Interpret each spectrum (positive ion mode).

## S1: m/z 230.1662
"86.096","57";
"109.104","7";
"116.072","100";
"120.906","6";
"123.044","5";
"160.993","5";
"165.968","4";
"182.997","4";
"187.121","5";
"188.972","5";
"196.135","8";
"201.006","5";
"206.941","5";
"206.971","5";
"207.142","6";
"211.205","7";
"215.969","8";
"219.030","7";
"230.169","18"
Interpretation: Small ions: 86.096 C5H12N+. Possible markers: 86.096 (leucine or isoleucine immonium). It comes off at 1.1 min.

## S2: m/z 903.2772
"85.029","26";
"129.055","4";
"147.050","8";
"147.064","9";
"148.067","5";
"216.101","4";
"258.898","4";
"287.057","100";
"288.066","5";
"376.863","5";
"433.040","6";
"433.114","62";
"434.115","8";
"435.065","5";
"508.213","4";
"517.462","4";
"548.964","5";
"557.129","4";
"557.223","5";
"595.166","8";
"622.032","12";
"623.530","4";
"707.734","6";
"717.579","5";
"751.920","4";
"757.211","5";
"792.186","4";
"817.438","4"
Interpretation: Ion C39H51O24+, likely [M+H]+ of C39H50O24; structure open. Likely class: Flavonoids. (p = 0.99). It comes off at 2.4 min.
Peak formulas, by exact mass: 85.029 = C4H5O2+; 147.064 = C6H11O4+; 287.057 = C15H11O6+; 433.040 = C19H13O12+; 433.114 = C21H21O10+; 548.964 = C17H9O21+; 557.129 = C27H25O13+; 557.223 = C26H37O13+; 595.166 = C27H31O15+
Ranked candidates for C39H50O24 [M+H]+: 0.09 CC1OC(Oc2c(-c3ccc(O)cc3)oc3cc(OC4OC(C)C(O)C(O)C4OC4OC(CO)C(O)C(O)C4OC4OC(CO)C(O)C(O)C4O)cc(O)c3c2=O)C(O)C(O)C1O; 0.09 CC1OC(OCC2OC(Oc3c(-c4ccc(O)cc4)oc4cc(OC5OC(C)C(O)C(O)C5O)cc(O)c4c3=O)C(OC3OC(CO)C(O)C(O)C3O)C(O)C2O)C(O)C(O)C1O; 0.82 something else

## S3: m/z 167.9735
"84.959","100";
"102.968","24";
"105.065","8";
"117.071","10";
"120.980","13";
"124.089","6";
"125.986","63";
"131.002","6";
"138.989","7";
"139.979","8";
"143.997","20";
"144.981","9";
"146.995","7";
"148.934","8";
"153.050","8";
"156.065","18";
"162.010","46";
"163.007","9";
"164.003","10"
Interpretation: Reads as inorganic or metal-containing ion. (p = 0.80). It comes off at 2.8 min.

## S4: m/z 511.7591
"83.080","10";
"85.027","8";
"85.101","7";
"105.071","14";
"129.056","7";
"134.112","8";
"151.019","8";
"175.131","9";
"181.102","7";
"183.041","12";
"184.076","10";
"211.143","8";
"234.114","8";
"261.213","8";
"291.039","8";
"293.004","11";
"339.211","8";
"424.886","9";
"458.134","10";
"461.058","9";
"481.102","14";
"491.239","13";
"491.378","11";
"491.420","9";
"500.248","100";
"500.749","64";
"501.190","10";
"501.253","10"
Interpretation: Small ions: 105.071 C8H9+, 85.101 C6H13+. It comes off at 4.6 min.

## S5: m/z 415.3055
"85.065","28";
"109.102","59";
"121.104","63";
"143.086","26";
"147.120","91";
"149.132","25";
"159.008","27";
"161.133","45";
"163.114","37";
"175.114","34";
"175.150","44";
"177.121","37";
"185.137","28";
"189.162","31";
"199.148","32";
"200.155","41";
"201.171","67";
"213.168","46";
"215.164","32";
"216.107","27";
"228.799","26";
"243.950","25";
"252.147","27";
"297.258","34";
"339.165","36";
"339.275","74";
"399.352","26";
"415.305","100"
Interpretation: Small ions: 161.133 C12H17+, 143.086 C11H11+, 109.102 C8H13+. It comes off at 4.7 min.

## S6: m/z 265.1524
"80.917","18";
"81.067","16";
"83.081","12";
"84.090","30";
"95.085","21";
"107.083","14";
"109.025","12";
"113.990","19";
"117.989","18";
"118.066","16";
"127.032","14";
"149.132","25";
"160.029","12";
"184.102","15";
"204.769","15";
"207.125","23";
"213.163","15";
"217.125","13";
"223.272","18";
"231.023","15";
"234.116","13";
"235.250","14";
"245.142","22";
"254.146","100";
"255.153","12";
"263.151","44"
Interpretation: Small ions: 149.132 C11H17+. It comes off at 4.7 min.

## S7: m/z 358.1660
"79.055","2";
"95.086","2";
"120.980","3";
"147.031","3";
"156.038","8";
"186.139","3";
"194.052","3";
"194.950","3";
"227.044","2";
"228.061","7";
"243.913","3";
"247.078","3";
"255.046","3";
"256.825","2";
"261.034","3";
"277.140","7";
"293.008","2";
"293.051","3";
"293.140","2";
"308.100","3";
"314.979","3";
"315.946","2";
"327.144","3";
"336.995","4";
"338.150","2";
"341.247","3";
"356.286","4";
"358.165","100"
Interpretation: Small ions: 95.086 C7H11+, 79.055 C6H7+. It comes off at 5.1 min.

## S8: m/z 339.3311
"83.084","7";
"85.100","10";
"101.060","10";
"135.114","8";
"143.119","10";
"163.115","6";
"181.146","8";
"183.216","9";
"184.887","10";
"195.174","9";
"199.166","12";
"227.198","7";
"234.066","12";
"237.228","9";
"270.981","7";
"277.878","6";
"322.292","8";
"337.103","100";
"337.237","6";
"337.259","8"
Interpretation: Small ions: 85.100 C6H13+, 83.084 C6H11+. It comes off at 7.4 min.

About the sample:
Species: Homo sapiens
MS platform: impact
Run details: time: day 2; clinical group: healthy; method: C18 reverse phase, ESI positive, Maxis Impact HD; extract: ethanol-water (9:1); material: feces
Title: Malawi Legume Study
Keywords: Stool, metabolomics
